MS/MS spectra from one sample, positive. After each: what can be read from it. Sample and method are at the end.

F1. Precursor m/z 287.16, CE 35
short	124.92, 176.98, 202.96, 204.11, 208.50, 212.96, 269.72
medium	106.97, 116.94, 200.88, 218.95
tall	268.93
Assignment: Best ion formula, uncertain: C13H23N2O5+. The call may need more than this one scan. Elutes at 5.8 min.

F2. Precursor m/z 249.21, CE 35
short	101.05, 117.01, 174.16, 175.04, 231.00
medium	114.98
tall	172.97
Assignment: Best ion formula, uncertain: C13H29O4+. The call may need more than this one scan. Elutes at 12.6 min.

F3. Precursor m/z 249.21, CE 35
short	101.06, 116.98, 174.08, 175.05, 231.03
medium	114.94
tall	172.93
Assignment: Best ion formula, uncertain: C13H29O4+. The call may need more than this one scan. Elutes at 12.6 min.

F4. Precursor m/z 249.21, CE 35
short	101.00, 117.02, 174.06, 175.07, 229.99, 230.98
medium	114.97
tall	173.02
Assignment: Best ion formula, uncertain: C13H29O4+. The call may need more than this one scan. Elutes at 12.6 min.

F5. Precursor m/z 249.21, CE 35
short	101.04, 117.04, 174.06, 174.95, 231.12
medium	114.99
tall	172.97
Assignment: Best ion formula, uncertain: C13H29O4+. The call may need more than this one scan. Elutes at 12.7 min.

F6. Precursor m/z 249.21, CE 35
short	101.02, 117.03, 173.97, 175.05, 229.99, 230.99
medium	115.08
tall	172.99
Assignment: Best ion formula, uncertain: C13H29O4+. The call may need more than this one scan. Elutes at 12.7 min.

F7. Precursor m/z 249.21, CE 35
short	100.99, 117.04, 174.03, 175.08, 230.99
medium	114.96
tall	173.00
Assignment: Best ion formula, uncertain: C13H29O4+. The call may need more than this one scan. Elutes at 12.7 min.

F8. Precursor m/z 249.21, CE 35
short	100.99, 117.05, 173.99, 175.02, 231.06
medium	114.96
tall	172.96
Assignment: Best ion formula, uncertain: C13H29O4+. The call may need more than this one scan. Elutes at 12.8 min.

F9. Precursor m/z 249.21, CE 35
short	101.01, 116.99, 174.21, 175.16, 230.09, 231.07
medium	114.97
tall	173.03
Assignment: Best ion formula, uncertain: C13H29O4+. The call may need more than this one scan. Elutes at 12.8 min.

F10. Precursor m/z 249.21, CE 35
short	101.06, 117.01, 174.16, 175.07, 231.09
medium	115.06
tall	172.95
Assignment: Best ion formula, uncertain: C13H29O4+. The call may need more than this one scan. Elutes at 12.9 min.

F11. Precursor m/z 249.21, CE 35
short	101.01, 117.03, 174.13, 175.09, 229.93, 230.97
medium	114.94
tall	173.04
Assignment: Best ion formula, uncertain: C13H29O4+. The call may need more than this one scan. Elutes at 12.9 min.

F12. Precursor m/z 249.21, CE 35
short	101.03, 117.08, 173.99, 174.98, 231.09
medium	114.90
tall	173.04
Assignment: Best ion formula, uncertain: C13H29O4+. The call may need more than this one scan. Elutes at 12.9 min.

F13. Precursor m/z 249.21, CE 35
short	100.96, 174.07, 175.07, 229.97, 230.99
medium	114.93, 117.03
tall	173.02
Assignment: Best ion formula, uncertain: C13H29O4+. The call may need more than this one scan. Elutes at 12.9 min.

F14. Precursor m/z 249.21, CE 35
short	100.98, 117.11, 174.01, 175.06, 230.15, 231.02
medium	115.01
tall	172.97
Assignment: Best ion formula, uncertain: C13H29O4+. The call may need more than this one scan. Elutes at 12.9 min.

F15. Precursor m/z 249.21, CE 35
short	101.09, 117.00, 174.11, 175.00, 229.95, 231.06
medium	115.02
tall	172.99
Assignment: Best ion formula, uncertain: C13H29O4+. The call may need more than this one scan. Elutes at 12.9 min.

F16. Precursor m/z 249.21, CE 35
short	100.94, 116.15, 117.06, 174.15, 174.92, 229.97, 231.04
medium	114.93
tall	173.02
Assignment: Best ion formula, uncertain: C13H29O4+. The call may need more than this one scan. Elutes at 12.9 min.

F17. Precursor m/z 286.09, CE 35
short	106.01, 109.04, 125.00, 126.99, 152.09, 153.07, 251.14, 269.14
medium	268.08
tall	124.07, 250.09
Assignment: Best ion formula, uncertain: C12H16NO7+. The call may need more than this one scan. Elutes at 13.3 min.

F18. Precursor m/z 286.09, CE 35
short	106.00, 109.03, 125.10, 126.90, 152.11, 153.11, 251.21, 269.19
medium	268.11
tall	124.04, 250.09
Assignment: Best ion formula, uncertain: C12H16NO7+. The call may need more than this one scan. Elutes at 13.3 min.

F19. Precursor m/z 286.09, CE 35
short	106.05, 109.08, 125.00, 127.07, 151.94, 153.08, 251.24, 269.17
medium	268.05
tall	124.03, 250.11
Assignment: Best ion formula, uncertain: C12H16NO7+. The call may need more than this one scan. Elutes at 13.4 min.

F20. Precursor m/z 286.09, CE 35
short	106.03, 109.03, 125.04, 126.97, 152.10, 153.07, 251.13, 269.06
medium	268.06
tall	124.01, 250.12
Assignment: Best ion formula, uncertain: C12H16NO7+. The call may need more than this one scan. Elutes at 13.4 min.

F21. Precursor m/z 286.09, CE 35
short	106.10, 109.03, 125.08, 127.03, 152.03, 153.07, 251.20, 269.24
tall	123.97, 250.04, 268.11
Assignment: Best ion formula, uncertain: C12H16NO7+. The call may need more than this one scan. Elutes at 13.4 min.

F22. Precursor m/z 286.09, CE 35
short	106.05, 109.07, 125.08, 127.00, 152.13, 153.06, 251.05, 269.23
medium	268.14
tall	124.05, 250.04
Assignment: Best ion formula, uncertain: C12H16NO7+. The call may need more than this one scan. Elutes at 13.4 min.

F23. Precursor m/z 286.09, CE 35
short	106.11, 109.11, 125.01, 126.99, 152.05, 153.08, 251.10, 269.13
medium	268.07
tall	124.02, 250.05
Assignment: Best ion formula, uncertain: C12H16NO7+. The call may need more than this one scan. Estimated probability 0.82. Elutes at 13.4 min.
Possible structures for C12H15NO7 [M+H]+ (probability): Buchananine, O=C(OCC1OC(O)C(O)C(O)C1O)c1cccnc1 (0.18) | O=CC(O)C(O)C(O)C(O)COC(=O)c1ccncc1 (0.04) | O=CC(O)C(O)C(O)C(O)COC(=O)c1cccnc1 (0.04) | something else (0.74)

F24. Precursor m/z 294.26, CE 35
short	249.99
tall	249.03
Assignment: Best ion formula, uncertain: C15H36NO4+. The call may need more than this one scan. Elutes at 13.9 min.

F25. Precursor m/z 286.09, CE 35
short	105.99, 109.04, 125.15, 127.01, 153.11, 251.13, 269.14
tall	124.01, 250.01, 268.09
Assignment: Best ion formula, uncertain: C12H16NO7+. The call may need more than this one scan. Elutes at 14.3 min.

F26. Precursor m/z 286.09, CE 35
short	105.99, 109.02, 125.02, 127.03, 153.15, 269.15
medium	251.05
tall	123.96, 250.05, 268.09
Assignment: Best ion formula, uncertain: C12H16NO7+. The call may need more than this one scan. Elutes at 14.4 min.

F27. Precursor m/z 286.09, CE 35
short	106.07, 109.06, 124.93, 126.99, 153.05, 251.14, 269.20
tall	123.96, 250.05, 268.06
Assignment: Best ion formula, uncertain: C12H16NO7+. The call may need more than this one scan. Elutes at 14.4 min.

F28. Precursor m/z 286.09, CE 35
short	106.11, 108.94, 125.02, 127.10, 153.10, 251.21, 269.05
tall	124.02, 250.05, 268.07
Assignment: Best ion formula, uncertain: C12H16NO7+. The call may need more than this one scan. Estimated probability 0.82. Elutes at 14.4 min.
Possible structures for C12H15NO7 [M+H]+ (probability): Buchananine, O=C(OCC1OC(O)C(O)C(O)C1O)c1cccnc1 (0.18) | O=CC(O)C(O)C(O)C(O)COC(=O)c1ccncc1 (0.04) | O=CC(O)C(O)C(O)C(O)COC(=O)c1cccnc1 (0.04) | something else (0.74)

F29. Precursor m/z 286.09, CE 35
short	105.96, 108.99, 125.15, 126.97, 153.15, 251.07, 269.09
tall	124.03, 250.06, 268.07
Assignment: Best ion formula, uncertain: C12H16NO7+. The call may need more than this one scan. Elutes at 14.4 min.

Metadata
Source given for the study: Arabidopsis thaliana
Mass spectrometer: LTQ-FT (Thermo Fisher Scientific)
This injection: tissue: culture cell; organism: Arabidopsis thaliana; ecotype: T87
Study: Arabidopsis thaliana T87 culture cell metabolite analysis
Accession: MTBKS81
